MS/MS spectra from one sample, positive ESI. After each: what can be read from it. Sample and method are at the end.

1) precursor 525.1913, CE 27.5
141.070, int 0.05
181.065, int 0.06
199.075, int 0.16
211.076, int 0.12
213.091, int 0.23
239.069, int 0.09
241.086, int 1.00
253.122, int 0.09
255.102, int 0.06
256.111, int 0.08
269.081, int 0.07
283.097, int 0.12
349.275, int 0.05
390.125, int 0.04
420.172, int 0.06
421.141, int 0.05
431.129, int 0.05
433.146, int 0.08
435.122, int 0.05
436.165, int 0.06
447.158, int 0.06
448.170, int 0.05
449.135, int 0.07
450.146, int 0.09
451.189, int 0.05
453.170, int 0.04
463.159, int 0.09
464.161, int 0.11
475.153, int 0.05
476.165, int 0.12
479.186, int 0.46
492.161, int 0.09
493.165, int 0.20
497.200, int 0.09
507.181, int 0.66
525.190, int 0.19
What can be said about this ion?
Tentative composition C32H29O7+. Confidence 0.88.
Annotated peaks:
- 141.070 C11H9+
- 181.065 C13H9O+
- 199.075 C13H11O2+
- 211.076 C14H11O2+
- 213.091 C14H13O2+
- 241.086 C15H13O3+
- 255.102 C16H15O3+
- 269.081 C16H13O4+
- 283.097 C17H15O4+
- 431.129 C29H19O4+ loss of C3H10O3
- 433.146 C29H21O4+ loss of C3H8O3
- 479.186 C31H27O5+ loss of CH2O2
- 493.165 C31H25O6+ loss of CH4O
- 507.181 C32H27O6+ loss of H2O
- 525.190 precursor

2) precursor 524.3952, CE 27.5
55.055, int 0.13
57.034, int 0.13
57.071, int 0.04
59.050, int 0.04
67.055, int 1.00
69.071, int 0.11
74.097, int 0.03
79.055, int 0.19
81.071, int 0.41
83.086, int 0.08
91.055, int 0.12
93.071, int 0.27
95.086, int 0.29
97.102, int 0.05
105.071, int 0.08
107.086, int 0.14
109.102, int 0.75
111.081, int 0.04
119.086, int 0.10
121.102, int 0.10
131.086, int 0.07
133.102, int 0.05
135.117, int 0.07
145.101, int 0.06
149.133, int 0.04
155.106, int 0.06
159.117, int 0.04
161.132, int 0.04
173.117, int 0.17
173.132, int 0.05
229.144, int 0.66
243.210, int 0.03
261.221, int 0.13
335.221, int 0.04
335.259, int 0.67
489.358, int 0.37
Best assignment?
Tentative composition C30H54NO6+.
Annotated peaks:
- 55.055 C4H7+
- 57.034 C3H5O+
- 57.071 C4H9+
- 67.055 C5H7+
- 69.071 C5H9+
- 79.055 C6H7+
- 81.071 C6H9+
- 83.086 C6H11+
- 91.055 C7H7+
- 93.071 C7H9+
- 95.086 C7H11+
- 97.102 C7H13+
- 105.071 C8H9+
- 107.086 C8H11+
- 109.102 C8H13+
- 111.081 C7H11O+
- 119.086 C9H11+
- 121.102 C9H13+
- 131.086 C10H11+
- 133.102 C10H13+
- 135.117 C10H15+
- 145.101 C11H13+
- 155.106 C9H15O2+
- 173.117 C9H17O3+
- 173.132 C13H17+
- 229.144 C12H21O4+
- 261.221 C18H29O+
- 335.259 C21H35O3+ loss of C9H19NO3
- 489.358 C30H49O5+ loss of H2O + NH3

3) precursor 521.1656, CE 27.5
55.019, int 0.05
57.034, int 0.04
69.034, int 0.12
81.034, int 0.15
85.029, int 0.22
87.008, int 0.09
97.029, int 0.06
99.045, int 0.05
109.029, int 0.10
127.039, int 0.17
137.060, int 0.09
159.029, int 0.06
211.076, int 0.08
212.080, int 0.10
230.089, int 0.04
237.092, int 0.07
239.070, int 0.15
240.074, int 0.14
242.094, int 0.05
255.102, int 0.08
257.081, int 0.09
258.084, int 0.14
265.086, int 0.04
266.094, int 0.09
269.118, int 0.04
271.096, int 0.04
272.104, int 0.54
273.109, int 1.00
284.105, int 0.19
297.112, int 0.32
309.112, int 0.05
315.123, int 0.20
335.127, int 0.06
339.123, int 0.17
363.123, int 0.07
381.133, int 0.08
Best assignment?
Fragments with one fitting formula: 127.039 C6H7O3+, 109.029 C6H5O2+, 97.029 C5H5O2+, 87.008 C3H3O3+, 85.029 C4H5O2+, 81.034 C5H5O+.

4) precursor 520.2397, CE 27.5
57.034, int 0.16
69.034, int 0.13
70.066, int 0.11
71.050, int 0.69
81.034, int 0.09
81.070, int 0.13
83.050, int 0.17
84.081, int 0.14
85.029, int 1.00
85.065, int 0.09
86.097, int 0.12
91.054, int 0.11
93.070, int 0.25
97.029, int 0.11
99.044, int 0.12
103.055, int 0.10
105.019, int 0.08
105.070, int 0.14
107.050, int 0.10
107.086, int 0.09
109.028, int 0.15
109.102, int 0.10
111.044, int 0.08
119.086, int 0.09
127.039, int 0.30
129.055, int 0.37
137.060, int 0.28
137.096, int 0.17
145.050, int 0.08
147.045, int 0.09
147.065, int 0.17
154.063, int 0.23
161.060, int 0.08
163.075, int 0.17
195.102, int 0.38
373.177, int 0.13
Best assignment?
Likely formula C23H34O12 ([M+NH4]+, ion C23H38NO12+). Confidence 0.79.
Structure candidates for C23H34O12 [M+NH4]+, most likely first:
- C=CCc1cc(OC)c(OC2OC(COC3OC(C)C(O)C(O)C3O)C(O)C(O)C2O)c(OC)c1: 0.14
- not listed: 0.86
Annotated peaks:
- 57.034 C3H5O+
- 69.034 C4H5O+
- 71.050 C4H7O+
- 81.034 C5H5O+
- 81.070 C6H9+
- 83.050 C5H7O+
- 85.029 C4H5O2+
- 85.065 C5H9O+
- 91.054 C7H7+
- 93.070 C7H9+
- 97.029 C5H5O2+
- 99.044 C5H7O2+
- 103.055 C8H7+
- 105.019 C3H5O4+
- 105.070 C8H9+
- 107.050 C7H7O+
- 107.086 C8H11+
- 109.028 C6H5O2+
- 109.102 C8H13+
- 111.044 C6H7O2+
- 119.086 C9H11+
- 127.039 C6H7O3+
- 129.055 C6H9O3+
- 137.060 C8H9O2+
- 137.096 C9H13O+
- 145.050 C6H9O4+
- 147.045 C9H7O2+
- 147.065 C6H11O4+
- 154.063 C8H10O3+•
- 161.060 C10H9O2+
- 163.075 C10H11O2+
- 195.102 C11H15O3+

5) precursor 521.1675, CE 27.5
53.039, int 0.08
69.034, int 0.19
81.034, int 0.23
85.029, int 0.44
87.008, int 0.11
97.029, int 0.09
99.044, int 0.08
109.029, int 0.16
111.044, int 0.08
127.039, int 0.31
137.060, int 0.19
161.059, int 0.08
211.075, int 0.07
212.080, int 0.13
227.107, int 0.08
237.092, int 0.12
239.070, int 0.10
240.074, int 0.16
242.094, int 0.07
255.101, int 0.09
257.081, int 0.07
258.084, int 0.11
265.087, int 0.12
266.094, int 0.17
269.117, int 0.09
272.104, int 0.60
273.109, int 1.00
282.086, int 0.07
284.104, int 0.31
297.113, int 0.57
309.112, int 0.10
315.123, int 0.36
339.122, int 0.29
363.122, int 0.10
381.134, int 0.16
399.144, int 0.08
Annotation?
Fragments with one fitting formula: 127.039 C6H7O3+, 111.044 C6H7O2+, 109.029 C6H5O2+, 99.044 C5H7O2+, 97.029 C5H5O2+, 87.008 C3H3O3+.

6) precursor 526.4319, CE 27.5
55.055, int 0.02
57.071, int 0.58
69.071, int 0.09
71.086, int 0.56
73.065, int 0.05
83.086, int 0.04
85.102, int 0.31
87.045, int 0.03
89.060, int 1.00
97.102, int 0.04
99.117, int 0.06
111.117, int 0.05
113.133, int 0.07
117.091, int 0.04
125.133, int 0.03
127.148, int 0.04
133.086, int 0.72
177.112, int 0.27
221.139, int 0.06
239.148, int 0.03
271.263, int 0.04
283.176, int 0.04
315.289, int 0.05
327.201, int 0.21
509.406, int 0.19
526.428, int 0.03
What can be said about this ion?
[M+NH4]+ of C27H56O8; a weak lead is CCCCCCCCCCCCCOCCOCCOCCOCCOCCOCCOCCO or something close to it. Class: Organooxygen compounds. Confidence 0.68.
Structure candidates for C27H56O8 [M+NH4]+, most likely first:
- CCCCCCCCCCCCCOCCOCCOCCOCCOCCOCCOCCO: 0.68
- CC(C)CCCCCCCCCCOCCOCCOCCOCCOCCOCCOCCO: 0.04
- not listed: 0.28
Annotated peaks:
- 57.071 C4H9+
- 69.071 C5H9+
- 71.086 C5H11+
- 73.065 C4H9O+
- 83.086 C6H11+
- 85.102 C6H13+
- 99.117 C7H15+
- 111.117 C8H15+
- 113.133 C8H17+
- 117.091 C6H13O2+
- 327.201 C14H31O8+ loss of C13H29N
- 509.406 C27H57O8+ loss of NH3
- 526.428 precursor

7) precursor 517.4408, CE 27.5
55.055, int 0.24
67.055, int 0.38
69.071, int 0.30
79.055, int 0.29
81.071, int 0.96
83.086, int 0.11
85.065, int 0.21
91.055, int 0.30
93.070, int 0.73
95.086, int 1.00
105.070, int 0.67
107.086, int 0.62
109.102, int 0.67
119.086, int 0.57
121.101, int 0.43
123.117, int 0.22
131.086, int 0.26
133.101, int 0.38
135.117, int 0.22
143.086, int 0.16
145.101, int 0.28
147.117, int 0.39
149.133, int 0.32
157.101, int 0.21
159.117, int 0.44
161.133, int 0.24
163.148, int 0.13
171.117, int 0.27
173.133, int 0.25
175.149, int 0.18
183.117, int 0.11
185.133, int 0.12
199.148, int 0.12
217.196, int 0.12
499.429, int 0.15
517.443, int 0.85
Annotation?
Fragments with one fitting formula: 173.133 C13H17+, 171.117 C13H15+, 161.133 C12H17+, 159.117 C12H15+, 157.101 C12H13+, 149.133 C11H17+, 147.117 C11H15+, 145.101 C11H13+, 143.086 C11H11+, 135.117 C10H15+, 133.101 C10H13+, 131.086 C10H11+, 123.117 C9H15+, 121.101 C9H13+, 119.086 C9H11+, 109.102 C8H13+, 107.086 C8H11+, 105.070 C8H9+, 95.086 C7H11+, 93.070 C7H9+, 91.055 C7H7+, 85.065 C5H9O+, 79.055 C6H7+.

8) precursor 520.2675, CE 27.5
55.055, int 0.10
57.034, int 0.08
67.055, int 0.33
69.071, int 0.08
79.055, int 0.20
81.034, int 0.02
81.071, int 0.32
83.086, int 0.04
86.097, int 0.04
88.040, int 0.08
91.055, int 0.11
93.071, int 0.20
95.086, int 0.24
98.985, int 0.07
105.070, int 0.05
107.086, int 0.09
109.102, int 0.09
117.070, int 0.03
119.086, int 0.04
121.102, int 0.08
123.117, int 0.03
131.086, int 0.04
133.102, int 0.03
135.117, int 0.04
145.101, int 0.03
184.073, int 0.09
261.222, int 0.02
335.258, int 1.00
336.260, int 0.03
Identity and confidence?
Tentative composition C24H43NO9P+. Class: Glycerophospholipids. Confidence 0.78.
Annotated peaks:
- 55.055 C4H7+
- 57.034 C3H5O+
- 67.055 C5H7+
- 69.071 C5H9+
- 79.055 C6H7+
- 81.071 C6H9+
- 83.086 C6H11+
- 86.097 C5H12N+
- 88.040 C3H6NO2+
- 91.055 C7H7+
- 93.071 C7H9+
- 95.086 C7H11+
- 98.985 H4O4P+
- 105.070 C8H9+
- 107.086 C8H11+
- 109.102 C8H13+
- 119.086 C9H11+
- 121.102 C9H13+
- 184.073 C5H15NO4P+
- 335.258 C21H35O3+ loss of C3H8NO6P

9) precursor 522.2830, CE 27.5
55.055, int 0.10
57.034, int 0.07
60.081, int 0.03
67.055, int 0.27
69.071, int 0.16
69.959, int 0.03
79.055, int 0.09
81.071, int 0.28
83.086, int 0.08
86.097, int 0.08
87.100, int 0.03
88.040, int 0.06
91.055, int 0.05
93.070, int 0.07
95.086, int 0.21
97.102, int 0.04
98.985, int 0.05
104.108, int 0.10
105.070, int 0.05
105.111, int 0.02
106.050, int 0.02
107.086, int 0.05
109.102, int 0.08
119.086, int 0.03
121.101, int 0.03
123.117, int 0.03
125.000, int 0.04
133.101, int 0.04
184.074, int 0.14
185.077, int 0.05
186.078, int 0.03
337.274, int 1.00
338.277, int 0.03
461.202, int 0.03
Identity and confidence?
Probably LPS 18:2, C24H44NO9P, as [M+H]+. Confidence 0.83.
Annotated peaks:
- 55.055 C4H7+
- 57.034 C3H5O+
- 67.055 C5H7+
- 69.071 C5H9+
- 79.055 C6H7+
- 81.071 C6H9+
- 83.086 C6H11+
- 86.097 C5H12N+
- 88.040 C3H6NO2+
- 91.055 C7H7+
- 93.070 C7H9+
- 95.086 C7H11+
- 98.985 H4O4P+
- 104.108 C5H14NO+
- 105.070 C8H9+
- 107.086 C8H11+
- 109.102 C8H13+
- 184.074 C5H15NO4P+
- 337.274 C21H37O3+ loss of C3H8NO6P

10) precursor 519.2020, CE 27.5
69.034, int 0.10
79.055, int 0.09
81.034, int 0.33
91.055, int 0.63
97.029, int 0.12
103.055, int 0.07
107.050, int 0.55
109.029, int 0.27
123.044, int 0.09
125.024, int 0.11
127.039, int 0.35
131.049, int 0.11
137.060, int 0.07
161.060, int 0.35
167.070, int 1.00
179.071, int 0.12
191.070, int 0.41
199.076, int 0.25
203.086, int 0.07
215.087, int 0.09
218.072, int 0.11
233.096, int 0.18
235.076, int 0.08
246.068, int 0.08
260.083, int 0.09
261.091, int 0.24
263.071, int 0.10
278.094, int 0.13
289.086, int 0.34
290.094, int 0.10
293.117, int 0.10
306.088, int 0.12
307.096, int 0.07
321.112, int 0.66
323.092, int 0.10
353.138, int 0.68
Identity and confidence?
Tentative composition C30H31O8+. Confidence 0.59.
Annotated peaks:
- 69.034 C4H5O+
- 79.055 C6H7+
- 81.034 C5H5O+
- 91.055 C7H7+
- 97.029 C5H5O2+
- 103.055 C8H7+
- 107.050 C7H7O+
- 109.029 C6H5O2+
- 123.044 C7H7O2+
- 125.024 C6H5O3+
- 127.039 C6H7O3+
- 131.049 C9H7O+
- 137.060 C8H9O2+
- 161.060 C10H9O2+
- 167.070 C9H11O3+
- 179.071 C10H11O3+
- 191.070 C11H11O3+
- 199.076 C13H11O2+
- 203.086 C16H11+
- 215.087 C17H11+
- 218.072 C16H10O+•
- 233.096 C17H13O+
- 235.076 C16H11O2+
- 261.091 C18H13O2+
- 263.071 C17H11O3+
- 278.094 C18H14O3+•
- 289.086 C19H13O3+
- 307.096 C19H15O4+
- 321.112 C20H17O4+ loss of C10H14O4
- 323.092 C19H15O5+ loss of C11H16O3
- 353.138 C21H21O5+ loss of C9H10O3

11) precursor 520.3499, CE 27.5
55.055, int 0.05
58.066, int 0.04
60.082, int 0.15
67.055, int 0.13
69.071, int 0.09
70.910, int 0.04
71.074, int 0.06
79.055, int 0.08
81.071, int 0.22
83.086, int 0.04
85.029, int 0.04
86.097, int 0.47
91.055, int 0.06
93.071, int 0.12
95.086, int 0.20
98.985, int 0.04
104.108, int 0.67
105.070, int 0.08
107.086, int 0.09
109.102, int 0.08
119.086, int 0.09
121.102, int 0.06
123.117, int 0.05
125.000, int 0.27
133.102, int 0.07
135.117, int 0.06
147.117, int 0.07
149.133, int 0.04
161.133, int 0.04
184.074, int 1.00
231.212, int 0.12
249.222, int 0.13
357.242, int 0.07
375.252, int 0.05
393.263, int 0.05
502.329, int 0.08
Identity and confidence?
Fragments with one fitting formula: 147.117 C11H15+, 135.117 C10H15+, 133.102 C10H13+, 121.102 C9H13+, 119.086 C9H11+, 109.102 C8H13+, 107.086 C8H11+, 105.070 C8H9+, 104.108 C5H14NO+, 95.086 C7H11+, 93.071 C7H9+, 91.055 C7H7+, 86.097 C5H12N+, 81.071 C6H9+, 79.055 C6H7+.

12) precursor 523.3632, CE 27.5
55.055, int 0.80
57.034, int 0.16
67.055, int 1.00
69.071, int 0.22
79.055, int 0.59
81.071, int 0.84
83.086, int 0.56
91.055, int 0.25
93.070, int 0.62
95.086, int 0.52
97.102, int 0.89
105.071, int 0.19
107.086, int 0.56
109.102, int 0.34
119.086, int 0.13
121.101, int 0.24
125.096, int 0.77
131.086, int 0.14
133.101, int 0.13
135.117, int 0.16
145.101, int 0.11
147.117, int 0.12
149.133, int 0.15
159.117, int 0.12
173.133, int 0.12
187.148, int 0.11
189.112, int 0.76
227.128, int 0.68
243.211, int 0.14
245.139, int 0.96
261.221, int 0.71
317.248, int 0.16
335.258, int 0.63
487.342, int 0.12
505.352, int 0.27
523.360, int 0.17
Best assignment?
Tentative composition C30H51O7+.
Annotated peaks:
- 55.055 C4H7+
- 57.034 C3H5O+
- 67.055 C5H7+
- 69.071 C5H9+
- 79.055 C6H7+
- 81.071 C6H9+
- 83.086 C6H11+
- 91.055 C7H7+
- 93.070 C7H9+
- 95.086 C7H11+
- 97.102 C7H13+
- 105.071 C8H9+
- 107.086 C8H11+
- 109.102 C8H13+
- 119.086 C9H11+
- 121.101 C9H13+
- 125.096 C8H13O+
- 131.086 C10H11+
- 133.101 C10H13+
- 135.117 C10H15+
- 145.101 C11H13+
- 147.117 C11H15+
- 149.133 C11H17+
- 159.117 C12H15+
- 173.133 C13H17+
- 187.148 C14H19+
- 189.112 C9H17O4+
- 227.128 C12H19O4+
- 243.211 C18H27+
- 245.139 C12H21O5+
- 261.221 C18H29O+
- 317.248 C21H33O2+
- 335.258 C21H35O3+ loss of C9H16O4
- 487.342 C30H47O5+ loss of 2 H2O
- 523.360 precursor

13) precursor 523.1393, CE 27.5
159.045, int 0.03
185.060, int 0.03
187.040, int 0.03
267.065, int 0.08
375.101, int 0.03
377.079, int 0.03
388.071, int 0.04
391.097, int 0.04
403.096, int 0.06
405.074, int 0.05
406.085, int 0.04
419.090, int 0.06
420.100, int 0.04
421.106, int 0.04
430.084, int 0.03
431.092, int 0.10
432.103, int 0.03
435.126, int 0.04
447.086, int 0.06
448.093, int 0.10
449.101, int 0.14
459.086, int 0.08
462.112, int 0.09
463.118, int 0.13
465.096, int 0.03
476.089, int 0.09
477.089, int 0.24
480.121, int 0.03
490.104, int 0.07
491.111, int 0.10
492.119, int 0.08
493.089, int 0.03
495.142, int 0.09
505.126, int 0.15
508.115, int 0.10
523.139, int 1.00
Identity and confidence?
Likely formula C31H22O8 ([M+H]+, ion C31H23O8+).

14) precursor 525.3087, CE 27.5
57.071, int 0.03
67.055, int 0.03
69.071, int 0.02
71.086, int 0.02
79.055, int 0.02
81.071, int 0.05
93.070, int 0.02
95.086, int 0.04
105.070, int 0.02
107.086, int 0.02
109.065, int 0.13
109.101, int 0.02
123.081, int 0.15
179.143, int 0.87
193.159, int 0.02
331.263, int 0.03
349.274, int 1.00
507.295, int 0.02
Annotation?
Fragments with one fitting formula: 123.081 C8H11O+, 109.065 C7H9O+. Formula candidates: C25H49O9S+ (84% of fragment height); C27H46N2O6P+ (86% of fragment height).

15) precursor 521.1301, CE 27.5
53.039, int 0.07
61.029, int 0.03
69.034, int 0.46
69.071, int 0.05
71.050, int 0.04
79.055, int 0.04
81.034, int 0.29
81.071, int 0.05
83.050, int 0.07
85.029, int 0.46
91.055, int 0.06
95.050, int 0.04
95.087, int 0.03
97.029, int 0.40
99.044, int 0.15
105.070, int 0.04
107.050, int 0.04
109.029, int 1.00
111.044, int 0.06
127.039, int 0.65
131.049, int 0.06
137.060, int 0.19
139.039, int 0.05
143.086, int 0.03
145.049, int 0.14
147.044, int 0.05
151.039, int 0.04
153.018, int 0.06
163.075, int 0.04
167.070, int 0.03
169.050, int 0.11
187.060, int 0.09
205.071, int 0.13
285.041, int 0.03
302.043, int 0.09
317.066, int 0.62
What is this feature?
Likely formula C24H24O13 ([M+H]+, ion C24H25O13+). Class: Flavonoids. Confidence 0.94.
Structure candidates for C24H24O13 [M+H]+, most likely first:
- isorhamnetin 3-(6''-acetylgalactoside), COc1cc(-c2oc3cc(O)cc(O)c3c(=O)c2OC2OC(COC(C)=O)C(O)C(O)C2O)ccc1O: 0.15
- not listed: 0.85
Annotated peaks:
- 53.039 C4H5+
- 69.034 C4H5O+
- 69.071 C5H9+
- 79.055 C6H7+
- 81.034 C5H5O+
- 81.071 C6H9+
- 83.050 C5H7O+
- 85.029 C4H5O2+
- 91.055 C7H7+
- 95.050 C6H7O+
- 97.029 C5H5O2+
- 99.044 C5H7O2+
- 107.050 C7H7O+
- 109.029 C6H5O2+
- 111.044 C6H7O2+
- 127.039 C6H7O3+
- 131.049 C9H7O+
- 137.060 C8H9O2+
- 139.039 C7H7O3+
- 145.049 C6H9O4+
- 147.044 C9H7O2+
- 151.039 C8H7O3+
- 153.018 C7H5O4+
- 169.050 C8H9O4+
- 187.060 C8H11O5+
- 205.071 C8H13O6+
- 317.066 C16H13O7+

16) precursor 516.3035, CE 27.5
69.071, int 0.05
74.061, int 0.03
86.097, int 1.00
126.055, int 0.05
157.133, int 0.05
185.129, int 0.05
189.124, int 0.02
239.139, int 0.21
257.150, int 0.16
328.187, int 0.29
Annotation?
Fragments with one fitting formula: 86.097 C5H12N+.

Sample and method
Source given for the study: Arundina graminifolia
MS platform: Q Exactive
Project: Reference metabolome of Arundina graminifolia, several tissues, redundant spectra removed
